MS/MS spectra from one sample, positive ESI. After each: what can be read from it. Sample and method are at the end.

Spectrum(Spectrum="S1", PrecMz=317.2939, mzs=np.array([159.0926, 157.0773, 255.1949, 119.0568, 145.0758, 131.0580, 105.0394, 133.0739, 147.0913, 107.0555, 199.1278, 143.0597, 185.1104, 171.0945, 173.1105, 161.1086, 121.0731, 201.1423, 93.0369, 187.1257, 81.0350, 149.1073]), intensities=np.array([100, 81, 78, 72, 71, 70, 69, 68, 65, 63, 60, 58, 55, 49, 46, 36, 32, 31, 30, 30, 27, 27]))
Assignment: Small ions: 149.1073 C9H13N2+, 147.0913 C9H11N2+. tR 6.6 min.

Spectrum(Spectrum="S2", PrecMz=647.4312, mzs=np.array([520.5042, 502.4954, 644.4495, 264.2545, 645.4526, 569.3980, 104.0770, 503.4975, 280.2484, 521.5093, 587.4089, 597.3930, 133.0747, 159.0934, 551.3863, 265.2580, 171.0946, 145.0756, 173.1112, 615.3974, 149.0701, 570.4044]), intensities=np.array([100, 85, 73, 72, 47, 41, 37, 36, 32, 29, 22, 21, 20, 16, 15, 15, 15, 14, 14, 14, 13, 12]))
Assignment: Neutral losses: C2H4O2 to 587.4089. Small ions: 145.0756 C9H9N2+. tR 6.9 min.

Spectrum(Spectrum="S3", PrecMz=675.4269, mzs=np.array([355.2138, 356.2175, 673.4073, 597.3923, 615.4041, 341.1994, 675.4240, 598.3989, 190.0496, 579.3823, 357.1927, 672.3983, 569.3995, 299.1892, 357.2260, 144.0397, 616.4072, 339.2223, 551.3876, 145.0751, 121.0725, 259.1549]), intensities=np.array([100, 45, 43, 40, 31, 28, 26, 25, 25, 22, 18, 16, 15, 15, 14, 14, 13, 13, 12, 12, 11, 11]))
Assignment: Tentative composition C42H59O7+. A better scan would help confirm this. tR 6.7 min.

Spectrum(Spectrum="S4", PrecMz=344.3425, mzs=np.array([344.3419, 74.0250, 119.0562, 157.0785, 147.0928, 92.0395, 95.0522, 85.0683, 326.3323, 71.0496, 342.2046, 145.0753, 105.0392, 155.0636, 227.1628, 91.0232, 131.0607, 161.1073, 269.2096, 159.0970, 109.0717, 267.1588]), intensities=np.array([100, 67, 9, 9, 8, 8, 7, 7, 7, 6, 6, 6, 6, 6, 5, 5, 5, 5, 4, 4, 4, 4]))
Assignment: Small ions: 131.0607 C8H7N2+, 71.0496 C4H7O+. tR 6.8 min.

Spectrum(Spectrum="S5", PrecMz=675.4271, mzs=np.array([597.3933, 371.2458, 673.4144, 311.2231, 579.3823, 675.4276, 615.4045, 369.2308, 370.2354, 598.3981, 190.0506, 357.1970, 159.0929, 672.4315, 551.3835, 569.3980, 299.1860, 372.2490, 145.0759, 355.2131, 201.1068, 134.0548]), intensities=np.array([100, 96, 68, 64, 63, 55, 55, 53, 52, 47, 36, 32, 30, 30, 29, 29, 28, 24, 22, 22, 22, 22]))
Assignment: Tentative composition C42H59O7+. A better scan would help confirm this. tR 6.8 min.

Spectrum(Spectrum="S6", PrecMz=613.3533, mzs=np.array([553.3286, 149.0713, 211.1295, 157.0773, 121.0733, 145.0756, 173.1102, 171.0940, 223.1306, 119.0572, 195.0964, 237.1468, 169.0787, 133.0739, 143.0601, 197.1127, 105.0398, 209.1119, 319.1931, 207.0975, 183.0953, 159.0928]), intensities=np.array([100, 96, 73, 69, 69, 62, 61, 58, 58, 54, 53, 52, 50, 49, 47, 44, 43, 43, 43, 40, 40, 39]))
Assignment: Small ions: 145.0756 C9H9N2+, 143.0601 C9H7N2+. tR 6.8 min.

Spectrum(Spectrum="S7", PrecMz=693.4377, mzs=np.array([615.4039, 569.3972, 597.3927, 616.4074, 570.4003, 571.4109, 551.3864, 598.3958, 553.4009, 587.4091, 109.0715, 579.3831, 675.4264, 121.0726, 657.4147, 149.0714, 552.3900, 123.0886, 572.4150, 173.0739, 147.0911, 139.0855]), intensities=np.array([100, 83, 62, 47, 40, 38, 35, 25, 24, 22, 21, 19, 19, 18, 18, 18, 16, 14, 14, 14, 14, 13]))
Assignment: Tentative composition C42H61O8+. tR 6.7 min.
Peak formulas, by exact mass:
551.3864 C39H51O2+
569.3972 C39H53O3+
579.3831 C40H51O3+
587.4091 C39H55O4+
597.3927 C40H53O4+
615.4039 C40H55O5+
657.4147 C42H57O6+
675.4264 C42H59O7+
Chance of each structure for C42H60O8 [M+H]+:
CC(=O)OC1CC(C)=CCCC(C)CC(=O)CC23C(=O)OC(C1C(C)C)C2CC(C)=C1CCC2=CCCC(C)(OC2=O)C(O)CCC(C)=CC13 0.22
something else 0.78

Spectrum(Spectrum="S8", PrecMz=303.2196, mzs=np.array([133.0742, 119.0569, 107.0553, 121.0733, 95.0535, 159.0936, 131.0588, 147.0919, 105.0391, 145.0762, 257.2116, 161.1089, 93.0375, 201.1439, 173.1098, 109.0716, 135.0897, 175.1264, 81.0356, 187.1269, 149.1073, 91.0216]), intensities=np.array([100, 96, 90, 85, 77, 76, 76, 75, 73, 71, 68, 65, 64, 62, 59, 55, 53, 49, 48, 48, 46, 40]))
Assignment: Small ions: 149.1073 C9H13N2+, 147.0919 C9H11N2+, 145.0762 C9H9N2+. tR 6.8 min.

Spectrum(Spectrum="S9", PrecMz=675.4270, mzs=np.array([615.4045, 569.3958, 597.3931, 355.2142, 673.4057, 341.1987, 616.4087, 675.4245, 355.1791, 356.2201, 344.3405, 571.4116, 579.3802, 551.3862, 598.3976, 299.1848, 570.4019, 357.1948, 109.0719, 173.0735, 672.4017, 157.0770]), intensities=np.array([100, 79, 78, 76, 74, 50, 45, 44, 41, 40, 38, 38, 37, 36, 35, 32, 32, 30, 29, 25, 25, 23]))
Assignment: Tentative composition C42H59O7+. tR 6.7 min.

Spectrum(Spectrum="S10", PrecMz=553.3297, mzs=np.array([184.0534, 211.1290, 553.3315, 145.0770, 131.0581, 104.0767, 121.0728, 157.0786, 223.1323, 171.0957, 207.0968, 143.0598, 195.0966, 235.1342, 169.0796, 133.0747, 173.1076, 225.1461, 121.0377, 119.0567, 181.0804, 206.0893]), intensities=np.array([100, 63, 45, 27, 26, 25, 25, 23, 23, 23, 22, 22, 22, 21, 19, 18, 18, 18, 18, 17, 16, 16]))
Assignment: Small ions: 173.1076 C11H13N2+, 143.0598 C9H7N2+. tR 6.9 min.

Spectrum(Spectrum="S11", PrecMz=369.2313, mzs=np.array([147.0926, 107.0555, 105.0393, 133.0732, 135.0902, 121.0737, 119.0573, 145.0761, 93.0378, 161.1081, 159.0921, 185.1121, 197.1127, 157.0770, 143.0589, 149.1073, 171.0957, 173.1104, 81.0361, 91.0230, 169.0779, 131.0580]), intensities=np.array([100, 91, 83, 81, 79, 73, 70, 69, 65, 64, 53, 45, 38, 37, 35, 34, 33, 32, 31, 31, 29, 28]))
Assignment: Small ions: 149.1073 C9H13N2+, 145.0761 C9H9N2+. tR 6.9 min.

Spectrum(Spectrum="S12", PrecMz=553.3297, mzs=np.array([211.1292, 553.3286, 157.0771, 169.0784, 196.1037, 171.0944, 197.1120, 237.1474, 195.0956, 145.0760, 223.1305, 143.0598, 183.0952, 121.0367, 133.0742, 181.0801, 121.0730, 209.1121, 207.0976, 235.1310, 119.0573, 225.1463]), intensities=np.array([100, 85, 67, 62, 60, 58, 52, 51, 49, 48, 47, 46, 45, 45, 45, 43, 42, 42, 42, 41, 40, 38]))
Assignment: Small ions: 145.0760 C9H9N2+, 143.0598 C9H7N2+. tR 6.8 min.

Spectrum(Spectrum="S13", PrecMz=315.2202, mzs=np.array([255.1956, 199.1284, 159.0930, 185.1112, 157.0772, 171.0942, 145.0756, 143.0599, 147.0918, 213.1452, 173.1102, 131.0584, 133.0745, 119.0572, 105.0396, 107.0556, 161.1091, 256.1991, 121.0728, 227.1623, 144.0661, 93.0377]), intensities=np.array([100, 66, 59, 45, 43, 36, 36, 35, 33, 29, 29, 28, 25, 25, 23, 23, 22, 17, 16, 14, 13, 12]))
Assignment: Not annotated. tR 6.6 min.

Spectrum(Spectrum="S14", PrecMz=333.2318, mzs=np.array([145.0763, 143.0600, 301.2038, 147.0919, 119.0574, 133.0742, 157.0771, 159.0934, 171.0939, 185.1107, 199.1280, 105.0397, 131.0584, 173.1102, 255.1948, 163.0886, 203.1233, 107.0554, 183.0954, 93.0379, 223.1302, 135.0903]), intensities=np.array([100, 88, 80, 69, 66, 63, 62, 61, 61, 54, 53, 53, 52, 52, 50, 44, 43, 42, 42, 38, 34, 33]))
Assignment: Small ions: 147.0919 C9H11N2+, 145.0763 C9H9N2+, 143.0600 C9H7N2+. tR 6.5 min.

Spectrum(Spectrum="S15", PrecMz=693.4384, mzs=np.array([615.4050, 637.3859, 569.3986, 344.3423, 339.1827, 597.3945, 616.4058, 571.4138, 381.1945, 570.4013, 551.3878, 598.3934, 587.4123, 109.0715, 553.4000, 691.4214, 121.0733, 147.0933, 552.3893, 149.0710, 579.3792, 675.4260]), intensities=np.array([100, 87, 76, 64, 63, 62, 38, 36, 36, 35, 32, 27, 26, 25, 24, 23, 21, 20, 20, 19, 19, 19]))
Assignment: Likely formula C42H60O8 ([M+H]+, ion C42H61O8+). tR 6.8 min.

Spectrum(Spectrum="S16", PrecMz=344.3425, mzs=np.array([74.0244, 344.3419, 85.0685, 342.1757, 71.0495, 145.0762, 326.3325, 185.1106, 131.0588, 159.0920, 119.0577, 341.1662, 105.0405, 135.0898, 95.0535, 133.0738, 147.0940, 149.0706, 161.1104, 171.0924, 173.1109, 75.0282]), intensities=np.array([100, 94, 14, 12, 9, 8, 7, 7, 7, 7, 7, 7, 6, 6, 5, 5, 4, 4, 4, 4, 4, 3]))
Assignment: Small ions: 71.0495 C4H7O+. tR 6.8 min.

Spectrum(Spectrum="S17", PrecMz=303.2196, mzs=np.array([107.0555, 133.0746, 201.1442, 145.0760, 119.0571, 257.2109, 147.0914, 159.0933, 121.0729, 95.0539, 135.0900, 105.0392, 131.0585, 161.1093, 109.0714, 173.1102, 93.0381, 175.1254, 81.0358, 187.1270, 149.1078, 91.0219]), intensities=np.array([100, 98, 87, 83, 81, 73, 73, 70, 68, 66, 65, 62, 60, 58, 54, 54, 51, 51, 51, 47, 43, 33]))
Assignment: Small ions: 149.1078 C9H13N2+, 147.0914 C9H11N2+, 145.0760 C9H9N2+. tR 6.8 min.

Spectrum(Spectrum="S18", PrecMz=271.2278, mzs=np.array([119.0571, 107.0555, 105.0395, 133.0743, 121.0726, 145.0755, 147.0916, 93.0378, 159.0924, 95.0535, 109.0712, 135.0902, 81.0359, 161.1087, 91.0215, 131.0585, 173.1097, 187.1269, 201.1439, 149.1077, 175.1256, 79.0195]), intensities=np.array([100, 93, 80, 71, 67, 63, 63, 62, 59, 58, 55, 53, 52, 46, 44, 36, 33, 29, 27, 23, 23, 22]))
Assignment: Unknown. tR 6.9 min.

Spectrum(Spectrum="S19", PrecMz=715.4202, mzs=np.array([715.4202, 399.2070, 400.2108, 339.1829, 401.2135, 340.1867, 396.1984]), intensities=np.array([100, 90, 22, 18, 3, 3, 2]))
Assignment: Tentative composition C42H60NaO8+. Another ion of the same compound would help confirm this. tR 6.7 min.

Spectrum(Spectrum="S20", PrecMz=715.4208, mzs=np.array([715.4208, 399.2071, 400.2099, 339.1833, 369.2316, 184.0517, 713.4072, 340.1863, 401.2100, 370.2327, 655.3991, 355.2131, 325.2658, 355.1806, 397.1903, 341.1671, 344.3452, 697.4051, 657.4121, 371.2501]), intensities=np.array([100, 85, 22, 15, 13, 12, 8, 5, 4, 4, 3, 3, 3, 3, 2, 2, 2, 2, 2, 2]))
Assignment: Tentative composition C42H60NaO8+. Another ion of the same compound would help confirm this. tR 6.8 min.

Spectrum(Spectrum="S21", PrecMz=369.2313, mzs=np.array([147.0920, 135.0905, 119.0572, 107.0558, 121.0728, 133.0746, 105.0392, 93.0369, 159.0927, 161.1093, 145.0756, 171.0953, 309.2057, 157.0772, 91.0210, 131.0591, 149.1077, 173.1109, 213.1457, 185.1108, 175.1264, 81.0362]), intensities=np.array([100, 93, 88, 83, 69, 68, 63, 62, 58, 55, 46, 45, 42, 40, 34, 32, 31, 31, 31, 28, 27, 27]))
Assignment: Small ions: 149.1077 C9H13N2+, 147.0920 C9H11N2+, 145.0756 C9H9N2+. tR 6.9 min.

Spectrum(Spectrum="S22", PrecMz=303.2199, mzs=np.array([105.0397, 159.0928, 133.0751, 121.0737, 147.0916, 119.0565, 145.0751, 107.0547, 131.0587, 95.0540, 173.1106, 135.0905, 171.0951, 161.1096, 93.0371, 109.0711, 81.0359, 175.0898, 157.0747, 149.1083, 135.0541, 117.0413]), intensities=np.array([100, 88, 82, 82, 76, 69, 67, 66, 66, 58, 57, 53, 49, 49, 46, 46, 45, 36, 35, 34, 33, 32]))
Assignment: Not annotated. tR 6.8 min.

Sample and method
Organism or sample type: Sarcophyton glaucum
MS platform: maXis
Sample metadata: latitude and longitude as deposited: 7.54 N, 134.47 E; method: C18 reverse phase, ESI positive, maXis; genotype: clade F; material: soft coral tissue, dried; extract: dichloromethane-methanol (1:1)
Data set: Sarcophyton coral samples from Palau
